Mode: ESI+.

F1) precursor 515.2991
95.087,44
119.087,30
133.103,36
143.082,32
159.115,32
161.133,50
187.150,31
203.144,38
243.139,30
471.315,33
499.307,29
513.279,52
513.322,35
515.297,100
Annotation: Best ion formula, uncertain: C30H43O7+. Elutes at 4.8 min.

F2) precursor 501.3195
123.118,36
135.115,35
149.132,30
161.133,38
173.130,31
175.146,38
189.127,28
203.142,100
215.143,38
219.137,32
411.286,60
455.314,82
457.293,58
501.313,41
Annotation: Best ion formula, uncertain: C30H45O6+. Elutes at 5.2 min.

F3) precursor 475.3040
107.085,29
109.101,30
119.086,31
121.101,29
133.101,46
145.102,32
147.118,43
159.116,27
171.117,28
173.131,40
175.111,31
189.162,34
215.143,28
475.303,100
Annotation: Best ion formula, uncertain: C28H43O6+. Elutes at 5.0 min.
Peaks:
m/z 475.303 precursor
m/z 215.143 C15H19O+
m/z 175.111 C12H15O+
m/z 171.117 C13H15+
m/z 159.116 C12H15+
m/z 119.086 C9H11+
m/z 109.101 C8H13+
m/z 107.085 C8H11+

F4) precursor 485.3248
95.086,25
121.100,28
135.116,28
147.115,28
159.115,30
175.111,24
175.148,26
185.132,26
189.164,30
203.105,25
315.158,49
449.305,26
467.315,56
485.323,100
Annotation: Likely formula C30H44O5 ([M+H]+, ion C30H45O5+). Elutes at 5.0 min.
Peaks:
m/z 485.323 precursor
m/z 467.315 C30H43O4+ loss of H2O
m/z 449.305 C30H41O3+ loss of 2 H2O
m/z 315.158 C19H23O4+
m/z 203.105 C13H15O2+
m/z 189.164 C14H21+
m/z 185.132 C14H17+
m/z 175.148 C13H19+
m/z 175.111 C12H15O+
m/z 95.086 C7H11+

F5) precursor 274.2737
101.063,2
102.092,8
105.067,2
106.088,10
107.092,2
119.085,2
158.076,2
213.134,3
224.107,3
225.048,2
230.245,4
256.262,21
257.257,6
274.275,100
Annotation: Best ion formula, uncertain: C16H36NO2+. Elutes at 4.9 min.

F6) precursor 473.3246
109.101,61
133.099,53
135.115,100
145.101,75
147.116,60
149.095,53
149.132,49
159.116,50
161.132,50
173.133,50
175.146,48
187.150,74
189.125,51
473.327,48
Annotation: Best ion formula, uncertain: C29H45O5+. Elutes at 5.0 min.
Peaks:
m/z 473.327 precursor
m/z 173.133 C13H17+
m/z 161.132 C12H17+
m/z 159.116 C12H15+
m/z 149.132 C11H17+
m/z 109.101 C8H13+

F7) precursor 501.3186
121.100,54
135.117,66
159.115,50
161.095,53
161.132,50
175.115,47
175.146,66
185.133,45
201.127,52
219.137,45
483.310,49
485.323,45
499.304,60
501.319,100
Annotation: The ion is C30H45O6+. This scan alone may not settle the call. Elutes at 5.2 min.

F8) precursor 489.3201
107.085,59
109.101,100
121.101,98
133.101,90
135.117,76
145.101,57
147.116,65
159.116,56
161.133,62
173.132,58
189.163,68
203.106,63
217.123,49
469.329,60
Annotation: Likely formula C29H44O6 ([M+H]+, ion C29H45O6+). Elutes at 5.0 min.
Peaks:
m/z 217.123 C14H17O2+
m/z 203.106 C13H15O2+
m/z 189.163 C14H21+
m/z 173.132 C13H17+
m/z 161.133 C12H17+
m/z 159.116 C12H15+
m/z 109.101 C8H13+
m/z 107.085 C8H11+
Structure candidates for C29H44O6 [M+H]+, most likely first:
10% CC1(C)CCC2(C(=O)O)CCC3=C(CCC4C3(C)CCC3C4(C)CC(O)C(O)C3(C)C(=O)O)C2C1
6% antcin K, C=C(CCC(C)C1CCC2C3=C(C(=O)CC21C)C1(C)CCC(O)C(C)(O)C1CC3O)C(C)C(=O)O
84% other

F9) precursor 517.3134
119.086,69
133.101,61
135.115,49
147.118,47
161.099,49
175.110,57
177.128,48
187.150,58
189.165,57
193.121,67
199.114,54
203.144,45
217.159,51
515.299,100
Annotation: Best ion formula, uncertain: C30H45O7+. This scan alone may not settle the call. Elutes at 4.8 min.

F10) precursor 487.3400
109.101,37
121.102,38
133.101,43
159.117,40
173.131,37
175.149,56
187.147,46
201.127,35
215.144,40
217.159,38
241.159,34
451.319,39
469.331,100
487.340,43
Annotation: Likely formula C30H46O5 ([M+H]+, ion C30H47O5+). Elutes at 4.8 min.
Peaks:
m/z 487.340 precursor
m/z 469.331 C30H45O4+ loss of H2O
m/z 451.319 C30H43O3+ loss of 2 H2O
m/z 241.159 C17H21O+
m/z 217.159 C15H21O+
m/z 201.127 C14H17O+
m/z 187.147 C14H19+
m/z 175.149 C13H19+
m/z 159.117 C12H15+
m/z 109.101 C8H13+

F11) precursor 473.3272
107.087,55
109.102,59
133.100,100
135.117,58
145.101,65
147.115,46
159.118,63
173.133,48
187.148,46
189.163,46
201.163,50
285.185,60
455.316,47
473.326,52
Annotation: Best ion formula, uncertain: C29H45O5+. Elutes at 4.9 min.
Peaks:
m/z 473.326 precursor
m/z 455.316 C29H43O4+ loss of H2O
m/z 285.185 C19H25O2+
m/z 201.163 C15H21+
m/z 189.163 C14H21+
m/z 187.148 C14H19+
m/z 173.133 C13H17+
m/z 109.102 C8H13+

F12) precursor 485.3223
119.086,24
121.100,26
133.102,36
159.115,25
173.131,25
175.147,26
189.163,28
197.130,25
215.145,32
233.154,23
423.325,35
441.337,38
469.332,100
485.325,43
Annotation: Small ions: 119.086 C9H11+. Elutes at 4.8 min.

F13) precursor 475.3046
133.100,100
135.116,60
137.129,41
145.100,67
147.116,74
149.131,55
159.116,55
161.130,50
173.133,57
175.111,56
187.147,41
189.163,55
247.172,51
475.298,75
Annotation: Small ions: 173.133 C13H17+, 159.116 C12H15+. Elutes at 5.0 min.

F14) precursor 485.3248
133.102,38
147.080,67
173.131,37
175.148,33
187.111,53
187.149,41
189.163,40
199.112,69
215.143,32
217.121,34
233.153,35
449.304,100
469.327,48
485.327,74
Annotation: Likely formula C30H44O5 ([M+H]+, ion C30H45O5+). Elutes at 5.0 min.
Peaks:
m/z 485.327 precursor
m/z 449.304 C30H41O3+ loss of 2 H2O
m/z 233.153 C15H21O2+
m/z 215.143 C15H19O+
m/z 199.112 C14H15O+
m/z 189.163 C14H21+
m/z 187.111 C13H15O+
m/z 175.148 C13H19+
m/z 147.080 C10H11O+

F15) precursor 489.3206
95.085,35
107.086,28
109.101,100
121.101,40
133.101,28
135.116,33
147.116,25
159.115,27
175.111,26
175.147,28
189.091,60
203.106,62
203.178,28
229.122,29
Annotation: Likely formula C29H44O6 ([M+H]+, ion C29H45O6+). Elutes at 5.1 min.
Peaks:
m/z 229.122 C15H17O2+
m/z 203.178 C15H23+
m/z 203.106 C13H15O2+
m/z 189.091 C12H13O2+
m/z 175.111 C12H15O+
m/z 109.101 C8H13+
m/z 107.086 C8H11+
m/z 95.085 C7H11+
Structure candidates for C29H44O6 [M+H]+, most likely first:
10% CC1(C)CCC2(C(=O)O)CCC3=C(CCC4C3(C)CCC3C4(C)CC(O)C(O)C3(C)C(=O)O)C2C1
6% antcin K, C=C(CCC(C)C1CCC2C3=C(C(=O)CC21C)C1(C)CCC(O)C(C)(O)C1CC3O)C(C)C(=O)O
84% other

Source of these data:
Sample origin: Atta texana
MS platform: maXis
Material: fungus garden
Extract: dichloromethane-methanol (2:1)
Method: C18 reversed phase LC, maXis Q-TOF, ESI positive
Setting: fungus garden layer C
Dataset: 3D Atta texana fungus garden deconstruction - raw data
